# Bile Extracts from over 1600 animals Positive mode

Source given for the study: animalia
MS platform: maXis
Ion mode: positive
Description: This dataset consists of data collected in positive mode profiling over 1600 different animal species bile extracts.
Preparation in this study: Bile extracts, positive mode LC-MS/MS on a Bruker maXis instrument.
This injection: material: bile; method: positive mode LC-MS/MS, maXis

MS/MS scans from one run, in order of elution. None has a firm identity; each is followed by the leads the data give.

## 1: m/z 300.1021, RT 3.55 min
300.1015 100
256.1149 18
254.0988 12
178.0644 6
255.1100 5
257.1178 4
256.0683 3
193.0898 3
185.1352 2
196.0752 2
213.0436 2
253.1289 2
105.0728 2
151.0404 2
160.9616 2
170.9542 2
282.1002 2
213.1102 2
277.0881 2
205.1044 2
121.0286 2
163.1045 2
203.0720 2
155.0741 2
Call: Neutral losses: CH2O2 to 254.0988. Ranked ion formulas (unconfirmed): C17H15FNO3+ (score 0.32, explains 45%); C17H18NO2S+ (score 0.08, explains 49%).

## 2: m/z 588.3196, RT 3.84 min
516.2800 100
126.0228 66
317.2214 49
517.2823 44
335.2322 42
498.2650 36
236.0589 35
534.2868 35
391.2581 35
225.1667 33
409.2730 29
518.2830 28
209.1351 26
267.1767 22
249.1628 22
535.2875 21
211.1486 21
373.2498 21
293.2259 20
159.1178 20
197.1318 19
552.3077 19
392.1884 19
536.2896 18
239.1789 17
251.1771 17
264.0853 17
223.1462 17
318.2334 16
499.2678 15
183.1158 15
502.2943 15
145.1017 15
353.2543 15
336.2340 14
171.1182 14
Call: Neutral losses: 3 H2O to 534.2868. Fragments with one fitting formula: 145.1017 C11H13+. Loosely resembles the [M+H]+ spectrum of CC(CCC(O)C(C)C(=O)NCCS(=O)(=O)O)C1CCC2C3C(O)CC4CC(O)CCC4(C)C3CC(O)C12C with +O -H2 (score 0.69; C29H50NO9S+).

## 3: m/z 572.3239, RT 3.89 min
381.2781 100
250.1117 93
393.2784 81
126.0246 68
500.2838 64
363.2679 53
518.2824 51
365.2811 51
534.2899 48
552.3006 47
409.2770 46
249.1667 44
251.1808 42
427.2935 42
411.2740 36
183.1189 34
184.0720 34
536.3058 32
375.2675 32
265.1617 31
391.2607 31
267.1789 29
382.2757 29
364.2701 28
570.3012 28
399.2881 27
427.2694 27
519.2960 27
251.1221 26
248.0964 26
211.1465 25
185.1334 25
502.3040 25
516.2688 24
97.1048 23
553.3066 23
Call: Neutral losses: 2 H2O to 536.3058. Ranked ion formulas (unconfirmed): C29H50NO8S+ (score 0.17, explains 94%).

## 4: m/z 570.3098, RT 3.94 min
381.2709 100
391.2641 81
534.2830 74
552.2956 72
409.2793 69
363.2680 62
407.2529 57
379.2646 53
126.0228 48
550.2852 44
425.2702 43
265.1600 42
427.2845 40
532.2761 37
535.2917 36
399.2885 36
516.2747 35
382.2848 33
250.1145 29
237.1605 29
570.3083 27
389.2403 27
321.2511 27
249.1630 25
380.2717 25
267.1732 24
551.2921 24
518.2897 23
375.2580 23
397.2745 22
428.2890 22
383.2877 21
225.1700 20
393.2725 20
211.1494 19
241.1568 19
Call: Ion formula probably C29H48NO8S+. A better scan would help confirm this.
Annotated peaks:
- 570.3083 = C29H48NO8S+ (precursor)
- 552.2956 = C29H46NO7S+ (loss of H2O)
- 534.2830 = C29H44NO6S+ (loss of 2 H2O)
- 516.2747 = C29H42NO5S+ (loss of 3 H2O)
- 267.1732 = C19H23O+
- 249.1630 = C19H21+
- 241.1568 = C17H21O+
- 126.0228 = C2H8NO3S+

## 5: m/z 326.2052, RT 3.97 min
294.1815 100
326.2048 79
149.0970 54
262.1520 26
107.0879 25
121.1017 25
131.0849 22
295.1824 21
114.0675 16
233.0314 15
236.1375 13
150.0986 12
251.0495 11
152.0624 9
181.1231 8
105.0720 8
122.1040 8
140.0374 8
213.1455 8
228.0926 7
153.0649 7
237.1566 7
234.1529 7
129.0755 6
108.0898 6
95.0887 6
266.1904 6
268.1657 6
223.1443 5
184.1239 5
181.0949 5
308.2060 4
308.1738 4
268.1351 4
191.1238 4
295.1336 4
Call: Neutral losses: CH4O to 294.1815. Fragments with one fitting formula: 121.1017 C9H13+.

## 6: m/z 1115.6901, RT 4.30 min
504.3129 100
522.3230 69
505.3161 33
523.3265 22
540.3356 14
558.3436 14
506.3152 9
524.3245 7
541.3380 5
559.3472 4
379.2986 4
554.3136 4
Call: Ion formula C58H103N2O14S2+; adduct and structure open.

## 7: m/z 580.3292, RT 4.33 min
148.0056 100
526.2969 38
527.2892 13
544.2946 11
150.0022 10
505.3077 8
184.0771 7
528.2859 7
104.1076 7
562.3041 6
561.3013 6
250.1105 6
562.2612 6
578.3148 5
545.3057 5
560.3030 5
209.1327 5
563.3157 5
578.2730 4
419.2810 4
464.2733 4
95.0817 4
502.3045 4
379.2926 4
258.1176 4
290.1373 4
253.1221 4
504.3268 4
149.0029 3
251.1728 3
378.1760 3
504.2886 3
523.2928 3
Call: Ion formula probably C29H51NNaO7S+. Class: Steroids and steroid derivatives.
Chance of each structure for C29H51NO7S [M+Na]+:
- CC(CCCC(C)C1CCC2C3C(O)CC4CC(O)CCC4(C)C3CC(O)C12C)C(=O)NCCS(=O)(=O)O 23%
- other 77%
Annotated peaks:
- 250.1105 = C10H20NO4S+
- 148.0056 = C4H6NO3S+
- 104.1076 = C5H14NO+

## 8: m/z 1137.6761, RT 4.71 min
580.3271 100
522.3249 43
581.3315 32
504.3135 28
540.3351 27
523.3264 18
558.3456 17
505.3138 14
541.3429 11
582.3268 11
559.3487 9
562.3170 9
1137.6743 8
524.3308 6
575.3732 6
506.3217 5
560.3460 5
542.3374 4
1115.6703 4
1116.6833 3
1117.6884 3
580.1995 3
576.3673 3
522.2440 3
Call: Ion formula probably C58H102N2NaO14S2+. Much of the strong signal is not assigned to this ion.

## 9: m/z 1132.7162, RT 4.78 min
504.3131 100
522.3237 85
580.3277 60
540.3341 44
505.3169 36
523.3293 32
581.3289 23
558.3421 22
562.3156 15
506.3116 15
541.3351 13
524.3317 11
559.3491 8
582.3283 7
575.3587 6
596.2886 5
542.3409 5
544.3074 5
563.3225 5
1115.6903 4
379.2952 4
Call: Ion formula C58H106N3O14S2+; adduct and structure open. Another ion of the same compound would help confirm this. Much of the strong signal is not assigned to this ion.

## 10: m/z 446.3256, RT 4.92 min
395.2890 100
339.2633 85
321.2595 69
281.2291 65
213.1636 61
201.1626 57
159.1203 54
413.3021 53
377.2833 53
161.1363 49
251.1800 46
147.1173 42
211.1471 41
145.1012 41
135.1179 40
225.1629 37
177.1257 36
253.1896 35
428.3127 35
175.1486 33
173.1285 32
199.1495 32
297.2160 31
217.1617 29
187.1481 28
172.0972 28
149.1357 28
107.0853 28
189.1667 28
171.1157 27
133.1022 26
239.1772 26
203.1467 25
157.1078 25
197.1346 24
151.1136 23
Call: Ion formula C27H44NO4+; adduct and structure open.

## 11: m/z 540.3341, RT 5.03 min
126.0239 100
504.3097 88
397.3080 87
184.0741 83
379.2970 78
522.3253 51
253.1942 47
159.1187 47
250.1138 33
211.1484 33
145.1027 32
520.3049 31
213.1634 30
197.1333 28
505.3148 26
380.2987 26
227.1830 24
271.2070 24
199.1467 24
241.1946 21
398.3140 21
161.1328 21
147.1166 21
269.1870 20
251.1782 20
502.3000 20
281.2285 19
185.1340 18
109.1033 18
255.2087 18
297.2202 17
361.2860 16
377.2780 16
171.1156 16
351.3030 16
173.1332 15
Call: Neutral losses: H2O to 522.3253. Fragments with one fitting formula: 161.1328 C12H17+, 147.1166 C11H15+.

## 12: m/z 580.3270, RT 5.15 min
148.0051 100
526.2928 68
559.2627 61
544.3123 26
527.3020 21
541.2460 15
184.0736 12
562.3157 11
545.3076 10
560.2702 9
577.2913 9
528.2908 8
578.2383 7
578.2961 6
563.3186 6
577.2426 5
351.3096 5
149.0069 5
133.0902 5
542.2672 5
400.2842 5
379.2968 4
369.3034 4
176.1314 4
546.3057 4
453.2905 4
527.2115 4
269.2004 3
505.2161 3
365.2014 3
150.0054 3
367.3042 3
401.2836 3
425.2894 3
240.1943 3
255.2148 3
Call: C29H51NNaO7S+; most likely C29H51NO7S as [M+Na]+. No structure assigned. Class: Steroids and steroid derivatives.
Annotated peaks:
- 562.3157 = C29H49NNaO6S+ (loss of H2O)
- 528.2908 = C25H47NNaO7S+ (loss of C4H4)
- 351.3096 = C23H43S+
- 184.0736 = C10H11NNaO+

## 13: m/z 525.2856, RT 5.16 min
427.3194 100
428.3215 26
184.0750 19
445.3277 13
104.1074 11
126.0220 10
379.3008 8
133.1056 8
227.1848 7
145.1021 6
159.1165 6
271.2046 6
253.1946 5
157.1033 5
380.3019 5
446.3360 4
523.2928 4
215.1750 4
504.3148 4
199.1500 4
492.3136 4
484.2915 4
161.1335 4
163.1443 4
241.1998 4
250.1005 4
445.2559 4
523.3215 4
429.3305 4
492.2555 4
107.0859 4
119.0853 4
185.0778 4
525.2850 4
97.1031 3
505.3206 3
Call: Ion formula probably C28H45O7S+.
Annotated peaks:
- 525.2850 = C28H45O7S+ (precursor)
- 445.3277 = C28H45O4+ (loss of SO3)
- 427.3194 = C28H43O3+ (loss of H2O4S)
- 271.2046 = C19H27O+
- 253.1946 = C19H25+
- 199.1500 = C12H23S+
- 161.1335 = C12H17+
- 159.1165 = C12H15+
- 157.1033 = C9H17S+
- 145.1021 = C11H13+
- 133.1056 = C7H17S+

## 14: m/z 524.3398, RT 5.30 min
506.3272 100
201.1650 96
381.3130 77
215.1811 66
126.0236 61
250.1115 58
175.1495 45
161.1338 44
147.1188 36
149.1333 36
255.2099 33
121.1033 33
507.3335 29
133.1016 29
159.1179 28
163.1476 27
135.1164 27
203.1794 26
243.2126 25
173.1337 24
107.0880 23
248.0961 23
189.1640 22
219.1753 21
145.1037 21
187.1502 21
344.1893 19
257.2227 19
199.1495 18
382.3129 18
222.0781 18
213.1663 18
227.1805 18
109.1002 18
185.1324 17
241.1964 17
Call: [M+H-H2O]+ of C29H51NO6S; a weak lead is 3alpha,7alpha-dihydroxy-5beta-cholestan-26-oyl taurine, CC(CCCC(C)C1CCC2C3C(O)CC4CC(O)CCC4(C)C3CCC12C)C(=O)NCCS(=O)(=O)O or something close to it. Class: Steroids and steroid derivatives.
Chance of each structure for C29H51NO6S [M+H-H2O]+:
- 3alpha,7alpha-dihydroxy-5beta-cholestan-26-oyl taurine, CC(CCCC(C)C1CCC2C3C(O)CC4CC(O)CCC4(C)C3CCC12C)C(=O)NCCS(=O)(=O)O 41%
- other 59%
Annotated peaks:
- 506.3272 = C29H48NO4S+ (loss of H2O)
- 381.3130 = C27H41O+ (loss of C2H9NO4S)
- 344.1893 = C17H30NO4S+ (loss of C12H20O)
- 255.2099 = C19H27+
- 250.1115 = C10H20NO4S+
- 248.0961 = C10H18NO4S+
- 222.0781 = C8H16NO4S+
- 213.1663 = C13H25S+
- 203.1794 = C15H23+
- 189.1640 = C14H21+
- 187.1502 = C11H23S+
- 185.1324 = C14H17+
- 173.1337 = C13H17+
- 163.1476 = C12H19+
- 159.1179 = C12H15+
- 149.1333 = C11H17+
- 147.1188 = C8H19S+
- 145.1037 = C8H17S+
- 135.1164 = C10H15+
- 133.1016 = C10H13+
- 109.1002 = C8H13+

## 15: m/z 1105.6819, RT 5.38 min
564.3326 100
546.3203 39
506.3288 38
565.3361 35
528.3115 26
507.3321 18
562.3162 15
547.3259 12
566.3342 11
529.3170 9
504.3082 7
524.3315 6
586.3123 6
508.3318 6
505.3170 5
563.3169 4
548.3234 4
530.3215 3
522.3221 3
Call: Ion formula probably C58H102N2NaO12S2+. Much of the strong signal is not assigned to this ion.

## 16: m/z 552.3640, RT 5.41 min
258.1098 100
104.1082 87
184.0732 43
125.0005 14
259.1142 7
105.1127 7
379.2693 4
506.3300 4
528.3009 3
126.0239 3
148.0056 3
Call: Tentatively the lipid PC 19:0 (C27H54NO8P, [M+H]+).
Annotated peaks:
- 184.0732 = C5H15NO4P+
- 125.0005 = C2H6O4P+
- 104.1082 = C5H14NO+
